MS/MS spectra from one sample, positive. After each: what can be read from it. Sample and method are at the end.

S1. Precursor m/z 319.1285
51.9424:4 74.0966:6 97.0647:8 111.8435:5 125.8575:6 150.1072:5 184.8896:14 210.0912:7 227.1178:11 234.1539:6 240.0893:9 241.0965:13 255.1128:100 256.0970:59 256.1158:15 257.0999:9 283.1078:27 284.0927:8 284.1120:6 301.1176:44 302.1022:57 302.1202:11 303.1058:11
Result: Ion C16H19N2O5+, likely [M+H]+ of C16H18N2O5; structure open. RT = 3.0 min.
Fragment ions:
m/z 74.0966 C4H12N+
m/z 97.0647 C6H9O+
m/z 210.0912 C14H12NO+
m/z 227.1178 C14H15N2O+ (loss of C2H4O4)
m/z 241.0965 C14H13N2O2+ (loss of C2H6O3)
m/z 255.1128 C15H15N2O2+ (loss of CH2O2 + H2O)
m/z 256.0970 C15H14NO3+ (loss of CH5NO2)
m/z 283.1078 C16H15N2O3+ (loss of 2 H2O)
m/z 284.0927 C16H14NO4+ (loss of H2O + NH3)
m/z 301.1176 C16H17N2O4+ (loss of H2O)
m/z 302.1022 C16H16NO5+ (loss of NH3)
Possible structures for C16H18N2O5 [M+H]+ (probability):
C=CC1=C(C)C(=O)NC1=CC1(O)NC(=O)C(CCC(=O)O)=C1C (0.16)
C=CC1=C(C)C(=O)NC1(O)C=C1NC(=O)C(CCC(=O)O)=C1C (0.15)
C=CC1=C(C)C(O)(C=C2NC(=O)C(CCC(=O)O)=C2C)NC1=O (0.12)
C=CC1=C(C)C(=CC2(O)NC(=O)C(CCC(=O)O)=C2C)NC1=O (0.12)
something else (0.45)

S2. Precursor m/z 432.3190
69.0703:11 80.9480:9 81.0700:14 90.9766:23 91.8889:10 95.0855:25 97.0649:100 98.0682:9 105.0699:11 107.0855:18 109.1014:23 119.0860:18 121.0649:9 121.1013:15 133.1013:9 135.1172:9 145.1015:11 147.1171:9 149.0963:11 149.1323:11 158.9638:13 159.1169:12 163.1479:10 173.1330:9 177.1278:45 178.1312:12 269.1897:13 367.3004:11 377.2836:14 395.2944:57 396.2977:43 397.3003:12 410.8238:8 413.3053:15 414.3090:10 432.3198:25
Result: Likely CC(CCCC(C)C1CCC2C3C(O)CC4=CC(=O)CCC4(C)C3CCC12C)C(=O)O (C27H42O4, [M+H]+). What was isolated is the M+1 isotope of that ion. RT = 5.3 min

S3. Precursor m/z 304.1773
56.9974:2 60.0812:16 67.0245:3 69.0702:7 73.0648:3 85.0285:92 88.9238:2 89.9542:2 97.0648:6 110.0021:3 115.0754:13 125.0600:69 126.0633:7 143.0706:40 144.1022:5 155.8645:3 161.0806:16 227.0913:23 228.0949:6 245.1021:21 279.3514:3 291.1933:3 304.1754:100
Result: Tentatively N=C(N)NCCCC1NC(=O)C(Cc2ccccc2)NC1=O or a related isomer (C15H21N5O2, [M+H]+). This scan alone may not settle the call. RT = 1.1 min.
Fragment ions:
m/z 60.0812 C3H10N+
m/z 69.0702 C5H9+
m/z 85.0285 C4H5O2+
m/z 97.0648 C6H9O+
m/z 115.0754 C6H11O2+
m/z 125.0600 C7H9O2+
m/z 144.1022 C7H14NO2+
m/z 304.1754 C15H22N5O2+ (precursor)
Possible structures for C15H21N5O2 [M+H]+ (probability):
N=C(N)NCCCC1NC(=O)C(Cc2ccccc2)NC1=O (0.54)
something else (0.46)

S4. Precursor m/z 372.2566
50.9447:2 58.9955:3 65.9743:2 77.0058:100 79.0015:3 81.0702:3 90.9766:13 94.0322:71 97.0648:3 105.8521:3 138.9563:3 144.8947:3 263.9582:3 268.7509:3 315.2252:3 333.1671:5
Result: Tentative formulas, best first: C20H38NO3S+ (score 0.71, explains 53%). Top candidate: [M+H]+ of C20H37NO3S. If C20H38NO3S+: assigned ions: 94.0322 C2H8NOS+, 77.0058 C2H5OS+. RT = 4.5 min

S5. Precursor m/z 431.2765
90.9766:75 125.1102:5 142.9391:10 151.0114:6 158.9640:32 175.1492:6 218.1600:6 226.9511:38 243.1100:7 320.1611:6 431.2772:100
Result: Composition C24H40NaO5+; not identified further. This scan alone may not settle the call. Much of the strong signal is not assigned to this ion. RT = 4.3 min

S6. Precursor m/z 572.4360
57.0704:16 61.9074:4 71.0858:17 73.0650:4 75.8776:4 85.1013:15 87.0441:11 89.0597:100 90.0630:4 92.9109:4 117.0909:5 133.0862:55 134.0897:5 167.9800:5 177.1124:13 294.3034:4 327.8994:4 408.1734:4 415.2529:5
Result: Tentatively CCCCCCCCCCOCCOCCOCCOCCOCCOCCOCCOCCOCCO or a related isomer (C28H58O10, [M+NH4]+). RT = 5.3 min.
Fragment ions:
m/z 57.0704 C4H9+
m/z 71.0858 C5H11+
m/z 85.1013 C6H13+
m/z 87.0441 C4H7O2+
m/z 89.0597 C4H9O2+
m/z 117.0909 C6H13O2+
m/z 133.0862 C6H13O3+
m/z 177.1124 C8H17O4+
Possible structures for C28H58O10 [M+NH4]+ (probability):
CCCCCCCCCCOCCOCCOCCOCCOCCOCCOCCOCCOCCO (0.52)
CC(C)CCCCCCCOCCOCCOCCOCCOCCOCCOCCOCCOCCO (0.04)
something else (0.44)

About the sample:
Species: Homo sapiens
Instrument: Q Exactive
Study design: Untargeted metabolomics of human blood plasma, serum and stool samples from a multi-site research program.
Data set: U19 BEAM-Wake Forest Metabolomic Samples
